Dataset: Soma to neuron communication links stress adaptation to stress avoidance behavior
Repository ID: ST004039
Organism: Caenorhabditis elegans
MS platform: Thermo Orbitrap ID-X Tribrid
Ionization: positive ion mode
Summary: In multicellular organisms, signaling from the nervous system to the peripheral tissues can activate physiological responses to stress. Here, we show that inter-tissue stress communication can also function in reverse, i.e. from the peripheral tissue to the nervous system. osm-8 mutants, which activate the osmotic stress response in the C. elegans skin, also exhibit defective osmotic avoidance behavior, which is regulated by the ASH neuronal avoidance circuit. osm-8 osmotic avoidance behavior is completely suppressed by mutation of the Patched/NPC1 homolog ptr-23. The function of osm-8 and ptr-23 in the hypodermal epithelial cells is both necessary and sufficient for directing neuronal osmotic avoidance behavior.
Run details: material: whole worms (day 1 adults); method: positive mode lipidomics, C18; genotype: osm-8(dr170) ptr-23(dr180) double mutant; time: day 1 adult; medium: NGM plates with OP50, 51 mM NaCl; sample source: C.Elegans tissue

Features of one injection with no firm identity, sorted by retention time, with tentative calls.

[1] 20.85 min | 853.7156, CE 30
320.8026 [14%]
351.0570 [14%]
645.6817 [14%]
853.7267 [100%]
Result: Tentative composition C53H96NaO6+. What was isolated is the M+2 isotope of that ion. The spectrum may be mixed.

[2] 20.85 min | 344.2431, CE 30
88.1119 [100%] [C5H14N+]
102.1275 [33%] [C6H16N+]
281.7641 [21%]
310.8516 [21%]
Result: Tentative composition C18H34NO5+. Estimated probability 0.72.

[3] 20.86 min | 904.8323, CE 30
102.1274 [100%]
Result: Tentative composition C57H110NO6+. Estimated probability 0.80.

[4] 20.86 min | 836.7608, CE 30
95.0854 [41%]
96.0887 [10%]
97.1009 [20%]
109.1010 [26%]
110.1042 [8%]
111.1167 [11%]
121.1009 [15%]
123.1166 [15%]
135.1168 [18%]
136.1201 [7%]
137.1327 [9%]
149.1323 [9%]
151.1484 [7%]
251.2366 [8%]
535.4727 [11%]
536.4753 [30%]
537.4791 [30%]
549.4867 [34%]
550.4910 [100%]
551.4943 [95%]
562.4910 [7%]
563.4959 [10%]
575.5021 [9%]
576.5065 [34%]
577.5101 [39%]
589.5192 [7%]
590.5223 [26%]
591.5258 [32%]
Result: Ion formula C52H100NO6+; adduct and structure open. What was isolated is the M+2 isotope of that ion.

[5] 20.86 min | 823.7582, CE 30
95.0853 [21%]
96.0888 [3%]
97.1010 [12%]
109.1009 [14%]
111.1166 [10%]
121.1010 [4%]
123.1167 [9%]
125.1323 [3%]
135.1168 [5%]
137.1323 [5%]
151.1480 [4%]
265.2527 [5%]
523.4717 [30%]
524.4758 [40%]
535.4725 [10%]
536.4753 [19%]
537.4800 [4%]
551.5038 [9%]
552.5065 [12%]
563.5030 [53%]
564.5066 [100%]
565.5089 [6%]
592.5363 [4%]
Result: Ion formula C51H100NO6+; adduct and structure open. What was isolated is the M+1 isotope of that ion.

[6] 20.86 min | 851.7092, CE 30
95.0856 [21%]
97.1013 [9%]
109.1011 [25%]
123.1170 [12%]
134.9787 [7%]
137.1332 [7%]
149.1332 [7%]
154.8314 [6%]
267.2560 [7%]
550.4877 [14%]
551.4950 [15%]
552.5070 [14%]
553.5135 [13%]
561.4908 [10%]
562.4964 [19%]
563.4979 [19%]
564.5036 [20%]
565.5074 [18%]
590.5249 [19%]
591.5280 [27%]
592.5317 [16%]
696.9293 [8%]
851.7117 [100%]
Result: Tentative composition C53H96NaO6+. A better scan would help confirm this. The spectrum may be mixed.

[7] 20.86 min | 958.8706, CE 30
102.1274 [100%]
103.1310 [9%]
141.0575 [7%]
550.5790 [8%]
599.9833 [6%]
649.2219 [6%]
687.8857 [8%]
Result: Tentative composition C61H114NO6+. What was isolated is the M+2 isotope of that ion. Estimated probability 0.81.

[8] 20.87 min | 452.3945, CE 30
55.9430 [28%]
88.1118 [86%]
89.0595 [76%]
114.0124 [29%]
133.0855 [100%]
160.1767 [29%]
174.9308 [27%]
239.1494 [89%] [C10H23O6+]
Result: Tentative composition C24H54NO6+. Likely class: Organooxygen compounds. Estimated probability 0.80.

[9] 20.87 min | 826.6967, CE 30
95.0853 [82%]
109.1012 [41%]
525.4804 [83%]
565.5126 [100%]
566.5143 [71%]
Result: Tentative composition C51H94NaO6+. What was isolated is the M+1 isotope of that ion.

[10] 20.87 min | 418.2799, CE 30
70.4494 [30%]
75.5142 [21%]
88.1121 [100%] [C5H14N+]
95.5160 [25%]
102.1277 [55%] [C6H16N+]
164.0336 [23%] [C8H6NO3+]
Result: Tentative composition C21H40NO7+. Estimated probability 0.82.

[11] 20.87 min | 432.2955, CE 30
88.1119 [100%] [C5H14N+]
102.1277 [59%] [C6H16N+]
108.1416 [25%]
159.0656 [33%] [C7H11O4+]
180.0817 [21%]
346.2416 [25%]
375.6618 [21%]
Result: Tentative composition C22H42NO7+. Estimated probability 0.72. The spectrum may be mixed.
Possible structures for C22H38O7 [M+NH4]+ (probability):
Ascorbyl palmitate, CCCCCCCCCCCCCCCC(=O)OCC(O)C1OC(=O)C(O)=C1O 0.14
other 0.86

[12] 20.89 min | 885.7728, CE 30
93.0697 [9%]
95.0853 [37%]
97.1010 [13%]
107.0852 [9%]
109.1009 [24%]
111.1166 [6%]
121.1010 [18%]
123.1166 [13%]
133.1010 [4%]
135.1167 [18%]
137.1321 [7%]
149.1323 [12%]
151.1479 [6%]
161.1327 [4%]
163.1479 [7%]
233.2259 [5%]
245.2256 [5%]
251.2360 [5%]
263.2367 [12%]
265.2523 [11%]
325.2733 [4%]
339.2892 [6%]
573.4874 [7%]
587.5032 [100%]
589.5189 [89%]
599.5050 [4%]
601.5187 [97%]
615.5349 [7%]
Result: Tentative composition C56H102NO6+.

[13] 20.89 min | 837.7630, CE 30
95.0853 [31%] [C7H11+]
96.0887 [12%]
97.1009 [17%] [C7H13+]
109.1009 [18%] [C8H13+]
110.1043 [7%]
111.1165 [10%] [C8H15+]
121.1009 [14%] [C9H13+]
123.1168 [10%] [C9H15+]
135.1167 [13%] [C10H15+]
136.1200 [7%]
137.1327 [6%] [C10H17+]
149.1324 [7%] [C11H17+]
252.2397 [6%]
536.4766 [6%]
537.4800 [8%]
549.4868 [18%] [C35H65O4+]
550.4906 [60%]
551.4940 [100%]
552.4972 [56%] [C34H66NO4+]
563.4930 [6%]
564.5005 [6%]
576.5066 [19%]
577.5102 [38%]
578.5129 [30%] [C36H68NO4+]
579.5265 [6%]
590.5221 [6%]
591.5253 [9%]
592.5287 [8%] [C37H70NO4+]
Result: Ion formula C51H101N2O6+; adduct and structure open. This ion alone may not settle the call. Estimated probability 0.97.

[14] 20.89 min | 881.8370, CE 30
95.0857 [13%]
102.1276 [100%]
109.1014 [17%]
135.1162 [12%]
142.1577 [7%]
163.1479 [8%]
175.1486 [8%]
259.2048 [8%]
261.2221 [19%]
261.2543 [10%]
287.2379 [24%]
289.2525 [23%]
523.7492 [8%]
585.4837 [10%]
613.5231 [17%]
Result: Tentative composition C55H110NO6+. What was isolated is the M+1 isotope of that ion. Estimated probability 0.84.

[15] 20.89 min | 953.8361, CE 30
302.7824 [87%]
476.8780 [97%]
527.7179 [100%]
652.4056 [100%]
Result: Tentative composition C61H110NO6+. What was isolated is the M+1 isotope of that ion.

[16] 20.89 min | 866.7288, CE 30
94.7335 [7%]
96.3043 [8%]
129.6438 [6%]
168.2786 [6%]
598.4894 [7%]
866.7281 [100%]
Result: Tentative composition C54H98NaO6+. What was isolated is the M+1 isotope of that ion. The spectrum may be mixed.

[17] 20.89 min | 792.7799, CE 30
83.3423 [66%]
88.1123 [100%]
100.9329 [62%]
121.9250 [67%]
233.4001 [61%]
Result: Tentative composition C51H102NO4+. A better scan would help confirm this. Much of the strong signal is not assigned to this ion.

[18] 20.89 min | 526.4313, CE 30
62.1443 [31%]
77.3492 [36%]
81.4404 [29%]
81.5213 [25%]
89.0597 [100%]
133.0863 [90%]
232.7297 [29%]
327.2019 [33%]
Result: Ion C27H60NO8+, likely [M+NH4]+ of C27H56O8; structure open. Likely class: Organooxygen compounds. Estimated probability 0.98.
Possible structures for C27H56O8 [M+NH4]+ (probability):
CCCCCCCCCCCCCOCCOCCOCCOCCOCCOCCOCCO 0.30
CC(C)CCCCCCCCCCOCCOCCOCCOCCOCCOCCOCCO 0.07
CCCCCCCCCCCC(C)OCCOCCOCCOCCOCCOCCOCCO (in silico) 0.04
other 0.59

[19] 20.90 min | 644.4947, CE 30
81.7194 [19%]
89.0597 [81%] [C4H9O2+]
133.0857 [100%] [C6H13O3+]
177.1120 [31%] [C8H17O4+]
325.5023 [19%]
Result: Ion C32H70NO11+, likely [M+NH4]+ of C32H66O11; structure open. Likely class: Organooxygen compounds. Estimated probability 0.88.
Possible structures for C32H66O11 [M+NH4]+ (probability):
CCCCCCCCCCCCOCCOCCOCCOCCOCCOCCOCCOCCOCCOCCO 0.37
CC(C)CC(C)CC(CC(C)C)OCCOCCOCCOCCOCCOCCOCCOCCOCCOCCO 0.06
CCCCCCCCCCC(C)OCCOCCOCCOCCOCCOCCOCCOCCOCCOCCO (in silico) 0.04
other 0.53
